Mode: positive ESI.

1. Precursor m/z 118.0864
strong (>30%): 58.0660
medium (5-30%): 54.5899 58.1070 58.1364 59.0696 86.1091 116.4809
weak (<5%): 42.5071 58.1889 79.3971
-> Ion formula C5H12NO2+; adduct and structure open. Retention time: 0.1 min.

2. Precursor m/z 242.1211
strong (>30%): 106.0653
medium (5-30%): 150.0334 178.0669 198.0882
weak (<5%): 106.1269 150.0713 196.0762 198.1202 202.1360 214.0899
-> C12H20NO2S+; most likely C12H19NO2S as [M+H]+. No structure assigned. This scan alone may not settle the call. Retention time: 0.1 min.

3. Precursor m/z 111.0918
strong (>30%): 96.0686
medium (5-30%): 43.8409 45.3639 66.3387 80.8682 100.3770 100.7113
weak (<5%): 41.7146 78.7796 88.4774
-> Ion formula C6H11N2+; adduct and structure open. Class: Azoles. This scan alone may not settle the call. Retention time: 0.1 min.

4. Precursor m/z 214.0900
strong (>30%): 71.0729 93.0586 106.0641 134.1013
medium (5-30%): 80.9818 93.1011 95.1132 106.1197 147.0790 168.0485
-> Ion formula probably C10H16NO2S+. The call may need more than this one scan. Retention time: 0.1 min.

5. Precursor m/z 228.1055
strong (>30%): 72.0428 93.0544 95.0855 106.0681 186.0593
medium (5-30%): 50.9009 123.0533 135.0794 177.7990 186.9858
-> Ion formula C11H18NO2S+; adduct and structure open. This scan alone may not settle the call. Retention time: 0.2 min.

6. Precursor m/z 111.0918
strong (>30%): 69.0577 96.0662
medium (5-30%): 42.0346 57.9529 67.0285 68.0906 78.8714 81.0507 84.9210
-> Ion formula C6H11N2+; adduct and structure open. Much of the strong signal is not assigned to this ion. Retention time: 0.3 min.

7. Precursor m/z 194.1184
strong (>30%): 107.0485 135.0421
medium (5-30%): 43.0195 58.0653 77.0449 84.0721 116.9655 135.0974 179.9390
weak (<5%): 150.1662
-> Ion formula C11H16NO2+; adduct and structure open. This scan alone may not settle the call. Much of the strong signal is not assigned to this ion. Retention time: 0.3 min.

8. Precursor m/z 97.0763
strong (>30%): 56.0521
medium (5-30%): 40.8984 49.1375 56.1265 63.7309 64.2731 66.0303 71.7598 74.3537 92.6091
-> Ion formula probably C5H9N2+. This scan alone may not settle the call. Much of the strong signal is not assigned to this ion. Retention time: 0.3 min.

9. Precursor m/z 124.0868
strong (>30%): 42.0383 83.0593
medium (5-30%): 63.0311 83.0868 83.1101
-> Ion formula C6H10N3+; adduct and structure open. This scan alone may not settle the call. Retention time: 0.5 min.

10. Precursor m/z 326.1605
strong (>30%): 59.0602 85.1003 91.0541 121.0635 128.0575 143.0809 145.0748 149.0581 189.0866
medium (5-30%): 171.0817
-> Ion formula probably C16H24NO6+. This scan alone may not settle the call. Retention time: 0.6 min.

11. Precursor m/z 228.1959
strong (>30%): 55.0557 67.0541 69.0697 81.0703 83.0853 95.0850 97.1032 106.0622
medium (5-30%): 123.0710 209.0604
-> Ion formula C13H26NO2+; adduct and structure open. This scan alone may not settle the call. Retention time: 0.7 min.

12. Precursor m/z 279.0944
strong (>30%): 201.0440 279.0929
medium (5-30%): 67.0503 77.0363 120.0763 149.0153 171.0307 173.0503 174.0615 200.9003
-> Ion formula C18H16OP+; adduct and structure open. Much of the strong signal is not assigned to this ion. Retention time: 0.7 min.

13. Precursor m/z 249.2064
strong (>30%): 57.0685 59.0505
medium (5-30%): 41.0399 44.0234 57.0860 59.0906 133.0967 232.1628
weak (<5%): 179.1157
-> Ion formula probably C13H29O4+. This scan alone may not settle the call. Retention time: 0.8 min.

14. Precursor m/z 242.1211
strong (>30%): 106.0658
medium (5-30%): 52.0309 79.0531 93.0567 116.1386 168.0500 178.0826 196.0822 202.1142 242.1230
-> C12H20NO2S+; most likely C12H19NO2S as [M+H]+. No structure assigned. This scan alone may not settle the call. Retention time: 1.1 min.

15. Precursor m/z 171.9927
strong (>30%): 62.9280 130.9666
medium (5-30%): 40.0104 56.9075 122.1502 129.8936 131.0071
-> Reads as inorganic or metal-containing ion. This scan alone may not settle the call. Retention time: 1.1 min.

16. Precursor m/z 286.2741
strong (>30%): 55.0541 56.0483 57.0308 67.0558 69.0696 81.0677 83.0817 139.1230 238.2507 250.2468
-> Ion formula C17H36NO2+; adduct and structure open. Much of the strong signal is not assigned to this ion. Retention time: 1.2 min.

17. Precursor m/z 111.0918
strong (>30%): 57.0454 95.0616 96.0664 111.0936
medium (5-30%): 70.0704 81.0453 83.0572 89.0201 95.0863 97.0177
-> Ion formula C6H11N2+; adduct and structure open. Much of the strong signal is not assigned to this ion. Retention time: 1.3 min.

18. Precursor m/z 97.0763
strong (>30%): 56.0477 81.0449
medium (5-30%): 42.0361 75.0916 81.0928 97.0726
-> Ion formula C5H9N2+; adduct and structure open. Much of the strong signal is not assigned to this ion. Retention time: 1.4 min.

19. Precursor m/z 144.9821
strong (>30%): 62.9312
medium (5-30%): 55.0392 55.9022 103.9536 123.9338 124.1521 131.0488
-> Reads as inorganic or metal-containing ion. Retention time: 1.4 min.

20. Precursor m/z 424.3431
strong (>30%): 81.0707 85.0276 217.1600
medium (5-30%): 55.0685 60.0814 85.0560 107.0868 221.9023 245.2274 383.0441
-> Assigned ions: 85.0276 C4H5O2+, 81.0707 C6H9+, 60.0814 C3H10N+. Ion formula probably C25H46NO4+. Retention time: 1.4 min.

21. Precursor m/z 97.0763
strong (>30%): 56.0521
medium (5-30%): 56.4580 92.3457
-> Ion formula C5H9N2+; adduct and structure open. This scan alone may not settle the call. Much of the strong signal is not assigned to this ion. Retention time: 1.5 min.

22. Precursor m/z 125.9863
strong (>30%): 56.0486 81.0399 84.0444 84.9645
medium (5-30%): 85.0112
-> No confident match or formula. Retention time: 1.5 min.

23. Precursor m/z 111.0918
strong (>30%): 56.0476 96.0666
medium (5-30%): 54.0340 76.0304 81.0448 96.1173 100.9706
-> Ion formula C6H11N2+; adduct and structure open. This scan alone may not settle the call. Much of the strong signal is not assigned to this ion. Retention time: 2.1 min.

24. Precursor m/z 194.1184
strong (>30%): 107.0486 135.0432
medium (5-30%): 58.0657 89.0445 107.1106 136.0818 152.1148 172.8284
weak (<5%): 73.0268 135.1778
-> C11H16NO2+; most likely C11H16NO2 as [M]+. No structure assigned. This scan alone may not settle the call. Retention time: 2.1 min.
Chance of each structure for C11H16NO2 [M]+: (4-carboxyphenyl)methyl-trimethylazanium, C[N+](C)(C)Cc1ccc(C(=O)O)cc1 46%; (3-carboxyphenyl)methyl-trimethylazanium, C[N+](C)(C)Cc1cccc(C(=O)O)c1 5%; not listed 49%

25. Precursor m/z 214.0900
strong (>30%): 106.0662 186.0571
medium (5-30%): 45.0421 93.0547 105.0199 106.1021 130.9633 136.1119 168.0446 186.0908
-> Ion formula probably C10H16NO2S+. The call may need more than this one scan. Retention time: 2.1 min.

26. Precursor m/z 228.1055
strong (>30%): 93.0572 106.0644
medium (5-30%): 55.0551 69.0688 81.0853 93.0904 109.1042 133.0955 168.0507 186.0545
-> Fragments: 106.0644 C7H8N+, 69.0688 C5H9+. Ion formula probably C11H18NO2S+. Retention time: 2.1 min.

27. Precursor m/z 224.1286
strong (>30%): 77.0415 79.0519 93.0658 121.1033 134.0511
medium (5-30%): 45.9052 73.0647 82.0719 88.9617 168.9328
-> Ion formula C12H18NO3+; adduct and structure open. This scan alone may not settle the call. Much of the strong signal is not assigned to this ion. Retention time: 2.1 min.

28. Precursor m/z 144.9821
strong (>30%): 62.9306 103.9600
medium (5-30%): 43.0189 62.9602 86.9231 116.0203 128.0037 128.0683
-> Reads as inorganic or metal-containing ion. Retention time: 2.2 min.

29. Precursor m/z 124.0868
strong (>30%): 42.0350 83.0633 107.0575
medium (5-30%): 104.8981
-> Ion formula C6H10N3+; adduct and structure open. This scan alone may not settle the call. Retention time: 2.2 min.

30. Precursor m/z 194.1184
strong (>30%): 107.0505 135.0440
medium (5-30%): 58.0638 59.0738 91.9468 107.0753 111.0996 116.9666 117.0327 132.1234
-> Fragments: 135.0440 C8H7O2+, 117.0327 C8H5O+. Ion formula C11H16NO2+; adduct and structure open. Retention time: 2.6 min.

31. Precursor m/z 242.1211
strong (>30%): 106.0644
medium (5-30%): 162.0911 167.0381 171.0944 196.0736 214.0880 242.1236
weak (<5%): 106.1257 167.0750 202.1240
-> Ion formula probably C12H20NO2S+. This scan alone may not settle the call. Retention time: 2.9 min.

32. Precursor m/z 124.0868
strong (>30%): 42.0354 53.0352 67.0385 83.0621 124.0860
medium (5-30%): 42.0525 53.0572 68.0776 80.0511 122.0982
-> Ion formula probably C6H10N3+. Much of the strong signal is not assigned to this ion. Retention time: 3.1 min.

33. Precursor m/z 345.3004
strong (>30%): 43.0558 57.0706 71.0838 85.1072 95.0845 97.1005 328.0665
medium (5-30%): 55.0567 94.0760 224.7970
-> Ion formula probably C20H41O4+. Much of the strong signal is not assigned to this ion. Retention time: 3.1 min.

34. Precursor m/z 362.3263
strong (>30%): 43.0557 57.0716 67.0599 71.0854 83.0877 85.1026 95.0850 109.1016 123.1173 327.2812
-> Ion formula C20H44NO4+; adduct and structure open. Much of the strong signal is not assigned to this ion. Retention time: 3.1 min.

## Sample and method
Organism: Mus musculus
Study design: Stool and cecal contents from mice were compared across groups: germ free controls, mice humanized with microbiota from an alcoholic cirrhosis donor, and those also treated with Lactobacillus rhamnosus GG. The study asks how alcohol-associated microbiota and LGG affect gut metabolism.
Sample: method: Q-TOF positive mode, MS/MS, CSH column
Study: Metabolomics Workbench ST000321 - GNPS - Effects of LGG on current drinkers gut metabolism
Keywords: Metabolomics Workbench, ST000321, Metabolomics
